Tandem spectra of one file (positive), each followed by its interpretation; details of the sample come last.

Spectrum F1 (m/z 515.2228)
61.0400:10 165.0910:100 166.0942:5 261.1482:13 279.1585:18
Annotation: Ranked ion formulas (unconfirmed): C23H35N2O11+, score 0.61. Assuming C23H35N2O11+: fragments: 279.1585 C16H23O4+, 261.1482 C16H21O3+, 165.0910 C10H13O2+. RT = 3.7 min

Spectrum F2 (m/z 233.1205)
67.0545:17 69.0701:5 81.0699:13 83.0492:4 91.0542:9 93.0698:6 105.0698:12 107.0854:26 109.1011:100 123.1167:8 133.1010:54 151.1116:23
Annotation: Ranked ion formulas (unconfirmed): C11H21O3S+, score 0.77. Assuming C11H21O3S+: assigned ions: 151.1116 C10H15O+, 133.1010 C10H13+, 123.1167 C9H15+, 109.1011 C8H13+, 107.0854 C8H11+, 105.0698 C8H9+, 93.0698 C7H9+, 91.0542 C7H7+, 83.0492 C5H7O+, 81.0699 C6H9+, 69.0701 C5H9+, 67.0545 C5H7+. RT = 3.7 min

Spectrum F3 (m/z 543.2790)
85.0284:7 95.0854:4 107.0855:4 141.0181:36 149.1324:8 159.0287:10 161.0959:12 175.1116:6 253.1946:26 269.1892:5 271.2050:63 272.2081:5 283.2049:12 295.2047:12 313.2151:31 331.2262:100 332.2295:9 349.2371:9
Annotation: [M+H]+ of C27H42O11; a weak lead is Cortolone-3-glucuronide, CC12CC(OC3OC(C(=O)O)C(O)C(O)C3O)CCC1CCC1C2C(=O)CC2(C)C1CCC2(O)C(O)CO or something close to it. Likely class: Steroids and steroid derivatives. RT = 3.7 min.
Ranked candidates for C27H42O11 [M+H]+: CC12CCC(OC3OC(C(=O)O)C(O)C(O)C3O)CC1CCC1C2C(=O)CC2(C)C1CCC2(O)C(O)CO (0.23); Cortolone-3-glucuronide, CC12CC(OC3OC(C(=O)O)C(O)C(O)C3O)CCC1CCC1C2C(=O)CC2(C)C1CCC2(O)C(O)CO (0.13); CC12CCC(O)CC1CCC1C2C(O)CC2(C)C1CCC2(O)C(=O)COC1OC(C(=O)O)C(O)C(O)C1O (0.05); none of these (0.59)
Assigned peaks: 85.0284 C4H5O2+; 95.0854 C7H11+; 107.0855 C8H11+; 141.0181 C6H5O4+; 149.1324 C11H17+; 159.0287 C6H7O5+; 161.0959 C11H13O+; 175.1116 C12H15O+; 253.1946 C19H25+; 269.1892 C19H25O+; 271.2050 C19H27O+; 283.2049 C20H27O+; 295.2047 C21H27O+; 313.2151 C21H29O2+; 331.2262 C21H31O3+; 349.2371 C21H33O4+

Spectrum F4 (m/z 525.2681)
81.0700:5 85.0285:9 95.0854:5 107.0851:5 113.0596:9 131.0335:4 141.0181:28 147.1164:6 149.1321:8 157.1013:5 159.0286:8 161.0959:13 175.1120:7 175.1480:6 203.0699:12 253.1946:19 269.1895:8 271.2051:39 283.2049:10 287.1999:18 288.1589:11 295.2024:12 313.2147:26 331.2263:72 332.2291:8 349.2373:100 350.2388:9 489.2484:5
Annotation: [M+H]+ of C27H40O10; a weak lead is CC12CC(=O)C3C(CCC4CC(O)CCC43C)C1CCC2C(=O)COC1OC(C(=O)O)C(O)C(O)C1O or something close to it. Likely class: Steroids and steroid derivatives. RT = 3.7 min.
Ranked candidates for C27H40O10 [M+H]+: CC12CC(=O)C3C(CCC4CC(O)CCC43C)C1CCC2C(=O)COC1OC(C(=O)O)C(O)C(O)C1O (0.28); none of these (0.72)
Assigned peaks: 81.0700 C6H9+; 85.0285 C4H5O2+; 95.0854 C7H11+; 107.0851 C8H11+; 113.0596 C6H9O2+; 131.0335 C5H7O4+; 141.0181 C6H5O4+; 147.1164 C11H15+; 149.1321 C11H17+; 157.1013 C12H13+; 159.0286 C6H7O5+; 161.0959 C11H13O+; 175.1120 C12H15O+; 175.1480 C13H19+; 203.0699 C12H11O3+; 253.1946 C19H25+; 269.1895 C19H25O+; 271.2051 C19H27O+; 283.2049 C20H27O+; 287.1999 C19H27O2+; 331.2263 C21H31O3+; 349.2373 C21H33O4+; 489.2484 C27H37O8+

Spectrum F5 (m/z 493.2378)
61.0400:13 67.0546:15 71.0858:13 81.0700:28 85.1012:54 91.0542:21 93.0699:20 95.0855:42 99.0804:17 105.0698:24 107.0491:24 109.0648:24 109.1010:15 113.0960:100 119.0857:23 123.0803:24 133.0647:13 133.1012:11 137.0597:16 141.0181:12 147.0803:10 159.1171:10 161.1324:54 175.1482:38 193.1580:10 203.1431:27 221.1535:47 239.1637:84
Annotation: Ranked ion formulas (unconfirmed): C21H37N2O11+, score 0.40; C33H33O4+, score 0.21. Fragments with one fitting formula: 161.1324 C12H17+, 159.1171 C12H15+, 133.1012 C10H13+, 123.0803 C8H11O+, 119.0857 C9H11+, 113.0960 C7H13O+, 109.1010 C8H13+, 109.0648 C7H9O+, 107.0491 C7H7O+, 105.0698 C8H9+, 99.0804 C6H11O+, 95.0855 C7H11+, 93.0699 C7H9+, 91.0542 C7H7+, 85.1012 C6H13+, 81.0700 C6H9+, 71.0858 C5H11+, 67.0546 C5H7+. Often a marker: 91.0542 (benzyl or tropylium); isomers are possible. RT = 3.7 min

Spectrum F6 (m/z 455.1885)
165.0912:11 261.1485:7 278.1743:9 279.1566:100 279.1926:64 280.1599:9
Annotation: Ion formula probably C20H32NaO10+. RT = 3.7 min.
Assigned peaks: 165.0912 C10H13O2+; 261.1485 C16H21O3+; 279.1566 C14H24NaO4+; 279.1926 C15H28NaO3+

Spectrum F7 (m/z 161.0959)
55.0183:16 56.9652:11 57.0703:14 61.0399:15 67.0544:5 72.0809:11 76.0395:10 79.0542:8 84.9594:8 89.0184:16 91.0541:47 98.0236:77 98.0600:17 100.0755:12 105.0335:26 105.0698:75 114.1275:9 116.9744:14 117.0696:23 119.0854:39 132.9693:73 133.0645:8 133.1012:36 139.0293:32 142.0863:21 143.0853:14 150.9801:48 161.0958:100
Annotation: Ion formula probably C11H13O+. RT = 3.7 min

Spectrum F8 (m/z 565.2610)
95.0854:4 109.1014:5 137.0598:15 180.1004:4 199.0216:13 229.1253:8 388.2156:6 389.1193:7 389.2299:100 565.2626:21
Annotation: Ion formula probably C27H42NaO11+. RT = 3.7 min.
Ranked candidates for C27H42O11 [M+Na]+: CC12CCC(O)CC1CCC1C2C(O)CC2(C)C1CCC2(O)C(=O)COC1OC(C(=O)O)C(O)C(O)C1O (0.15); none of these (0.85)
Assigned peaks: 95.0854 C7H11+; 109.1014 C8H13+; 137.0598 C8H9O2+; 199.0216 C6H8NaO6+; 389.1193 C18H22NaO8+; 389.2299 C21H34NaO5+; 565.2626 C27H42NaO11+ precursor

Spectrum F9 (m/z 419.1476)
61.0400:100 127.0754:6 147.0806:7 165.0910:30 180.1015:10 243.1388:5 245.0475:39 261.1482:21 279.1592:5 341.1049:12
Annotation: Ranked ion formulas (unconfirmed): C17H27N2O8S+, score 0.60. Assuming C17H27N2O8S+: peaks explained: 341.1049 C16H21O6S+, 279.1592 C16H23O4+, 261.1482 C16H21O3+, 245.0475 C10H13O5S+, 243.1388 C16H19O2+, 180.1015 C10H14NO2+, 165.0910 C10H13O2+, 147.0806 C10H11O+, 127.0754 C7H11O2+. RT = 3.7 min

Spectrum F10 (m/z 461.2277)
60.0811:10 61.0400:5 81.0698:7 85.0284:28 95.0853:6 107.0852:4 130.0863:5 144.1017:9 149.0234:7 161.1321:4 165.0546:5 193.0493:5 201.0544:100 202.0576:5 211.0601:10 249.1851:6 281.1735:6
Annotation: Ranked ion formulas (unconfirmed): C24H33N2O7+, score 0.56. Assuming C24H33N2O7+: fragments: 281.1735 C16H25O4+, 249.1851 C16H25O2+, 211.0601 C10H11O5+, 201.0544 C12H9O3+, 193.0493 C10H9O4+, 165.0546 C9H9O3+, 161.1321 C12H17+, 149.0234 C8H5O3+, 144.1017 C7H14NO2+, 130.0863 C6H12NO2+, 107.0852 C8H11+, 95.0853 C7H11+, 85.0284 C4H5O2+, 81.0698 C6H9+, 60.0811 C3H10N+. RT = 3.7 min

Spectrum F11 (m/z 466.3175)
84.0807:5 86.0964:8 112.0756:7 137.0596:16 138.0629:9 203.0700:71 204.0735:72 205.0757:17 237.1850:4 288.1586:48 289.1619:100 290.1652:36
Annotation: Ion formula probably C26H44NO6+. This scan alone may not settle the call. RT = 3.7 min

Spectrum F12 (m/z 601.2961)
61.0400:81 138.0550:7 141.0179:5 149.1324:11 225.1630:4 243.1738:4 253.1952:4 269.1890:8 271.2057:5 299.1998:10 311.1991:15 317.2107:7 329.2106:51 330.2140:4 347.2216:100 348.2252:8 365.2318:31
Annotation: Ranked ion formulas (unconfirmed): C28H45N2O12+, score 0.24. Fragments with one fitting formula: 149.1324 C11H17+, 138.0550 C7H8NO2+. RT = 3.7 min

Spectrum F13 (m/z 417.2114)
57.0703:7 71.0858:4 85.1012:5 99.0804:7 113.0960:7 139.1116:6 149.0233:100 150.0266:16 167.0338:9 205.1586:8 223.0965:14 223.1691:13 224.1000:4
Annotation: Ion formula probably C20H33O9+. RT = 3.8 min.
Assigned peaks: 57.0703 C4H9+; 71.0858 C5H11+; 85.1012 C6H13+; 99.0804 C6H11O+; 113.0960 C7H13O+; 139.1116 C9H15O+; 149.0233 C8H5O3+; 167.0338 C8H7O4+; 205.1586 C14H21O+; 223.0965 C12H15O4+; 223.1691 C14H23O2+

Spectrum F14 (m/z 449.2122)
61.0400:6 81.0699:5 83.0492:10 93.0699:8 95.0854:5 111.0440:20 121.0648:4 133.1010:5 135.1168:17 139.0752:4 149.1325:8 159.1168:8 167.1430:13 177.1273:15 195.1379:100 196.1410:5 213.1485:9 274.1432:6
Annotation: Ranked ion formulas (unconfirmed): C19H33N2O10+, score 0.78. Assuming C19H33N2O10+: peaks explained: 274.1432 C16H20NO3+, 213.1485 C12H21O3+, 195.1379 C12H19O2+, 177.1273 C12H17O+, 167.1430 C11H19O+, 159.1168 C12H15+, 149.1325 C11H17+, 139.0752 C8H11O2+, 135.1168 C10H15+, 133.1010 C10H13+, 121.0648 C8H9O+, 111.0440 C6H7O2+, 95.0854 C7H11+, 93.0699 C7H9+, 83.0492 C5H7O+, 81.0699 C6H9+. RT = 3.8 min

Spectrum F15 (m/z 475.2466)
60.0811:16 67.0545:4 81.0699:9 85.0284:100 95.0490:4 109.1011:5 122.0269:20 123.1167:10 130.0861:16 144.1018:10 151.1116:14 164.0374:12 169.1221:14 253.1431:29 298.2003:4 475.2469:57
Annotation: Likely formula C22H38N2O7S ([M+H]+, ion C22H39N2O7S+). RT = 3.8 min.
Ranked candidates for C22H38N2O7S [M+H]+: CCCCCC=CC(CC(=O)OC(CC(=O)[O-])C[N+](C)(C)C)SCC(NC(C)=O)C(=O)O (in silico) (0.15); none of these (0.85)
Assigned peaks: 60.0811 C3H10N+; 67.0545 C5H7+; 81.0699 C6H9+; 85.0284 C4H5O2+; 95.0490 C6H7O+; 109.1011 C8H13+; 122.0269 C3H8NO2S+; 123.1167 C9H15+; 130.0861 C6H12NO2+; 144.1018 C7H14NO2+; 151.1116 C10H15O+; 164.0374 C5H10NO3S+; 169.1221 C10H17O2+; 253.1431 C14H21O4+; 298.2003 C16H28NO4+; 475.2469 C22H39N2O7S+ precursor

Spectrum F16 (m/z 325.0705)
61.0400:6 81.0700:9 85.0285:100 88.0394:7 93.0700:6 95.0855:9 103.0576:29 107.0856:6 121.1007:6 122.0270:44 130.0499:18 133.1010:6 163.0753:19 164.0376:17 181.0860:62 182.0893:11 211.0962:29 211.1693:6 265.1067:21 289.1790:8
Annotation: Tentatively CSCCCCNC(=S)SCC(NC(C)=O)C(=O)O (C11H20N2O3S3, [M+H]+). Likely class: Carboxylic acids and derivatives. This scan alone may not settle the call. RT = 3.8 min.
Ranked candidates for C11H20N2O3S3 [M+H]+: CSCCCCNC(=S)SCC(NC(C)=O)C(=O)O (0.58); none of these (0.42)
Assigned peaks: 81.0700 C6H9+; 85.0285 C4H5O2+; 88.0394 C3H6NO2+; 93.0700 C7H9+; 95.0855 C7H11+; 103.0576 C5H11S+; 107.0856 C8H11+; 121.1007 C9H13+; 122.0270 C3H8NO2S+; 130.0499 C5H8NO3+; 133.1010 C10H13+; 163.0753 C10H11O2+; 164.0376 C5H10NO3S+

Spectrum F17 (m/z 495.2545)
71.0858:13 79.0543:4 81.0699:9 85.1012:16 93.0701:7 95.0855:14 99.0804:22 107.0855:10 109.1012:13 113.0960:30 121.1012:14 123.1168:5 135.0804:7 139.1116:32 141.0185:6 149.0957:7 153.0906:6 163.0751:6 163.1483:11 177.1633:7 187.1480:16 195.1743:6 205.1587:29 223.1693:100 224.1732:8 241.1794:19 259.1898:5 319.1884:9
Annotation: Fragments with one fitting formula: 163.1483 C12H19+, 149.0957 C10H13O+, 141.0185 C6H5O4+, 139.1116 C9H15O+, 135.0804 C9H11O+, 123.1168 C9H15+, 121.1012 C9H13+, 113.0960 C7H13O+, 109.1012 C8H13+, 107.0855 C8H11+, 99.0804 C6H11O+, 95.0855 C7H11+, 93.0701 C7H9+, 85.1012 C6H13+, 81.0699 C6H9+, 71.0858 C5H11+. RT = 3.8 min

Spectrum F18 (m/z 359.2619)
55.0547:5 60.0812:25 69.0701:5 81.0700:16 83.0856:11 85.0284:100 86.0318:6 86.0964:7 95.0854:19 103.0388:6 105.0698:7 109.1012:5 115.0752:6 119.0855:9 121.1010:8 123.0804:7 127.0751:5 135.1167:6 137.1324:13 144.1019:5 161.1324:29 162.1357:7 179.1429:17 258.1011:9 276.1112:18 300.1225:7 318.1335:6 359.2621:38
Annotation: Fragments with one fitting formula: 144.1019 C7H14NO2+, 137.1324 C10H17+, 135.1167 C10H15+, 127.0751 C7H11O2+, 123.0804 C8H11O+, 121.1010 C9H13+, 119.0855 C9H11+, 115.0752 C6H11O2+, 105.0698 C8H9+, 103.0388 C4H7O3+, 95.0854 C7H11+, 86.0964 C5H12N+, 85.0284 C4H5O2+, 83.0856 C6H11+, 81.0700 C6H9+, 69.0701 C5H9+, 60.0812 C3H10N+, 55.0547 C4H7+. Often a marker: 85.0284 (the acylcarnitine marker); isomers are possible. RT = 3.8 min

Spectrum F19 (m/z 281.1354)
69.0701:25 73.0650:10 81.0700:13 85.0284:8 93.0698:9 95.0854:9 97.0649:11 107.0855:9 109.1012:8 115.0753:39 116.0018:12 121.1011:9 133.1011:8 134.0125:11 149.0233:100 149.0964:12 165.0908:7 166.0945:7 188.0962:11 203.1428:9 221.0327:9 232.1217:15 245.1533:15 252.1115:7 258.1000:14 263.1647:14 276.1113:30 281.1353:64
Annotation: Ion formula probably C13H22NaO5+. This ion alone may not settle the call. RT = 3.8 min

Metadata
Organism or sample type: Homo sapiens
MS platform: Q Exactive
Study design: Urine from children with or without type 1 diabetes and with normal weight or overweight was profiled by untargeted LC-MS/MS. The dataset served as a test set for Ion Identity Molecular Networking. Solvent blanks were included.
Material: urine
Method: C18 RP-UHPLC, positive mode, Q Exactive
Data set: IIN - Seed Urine Data
Repository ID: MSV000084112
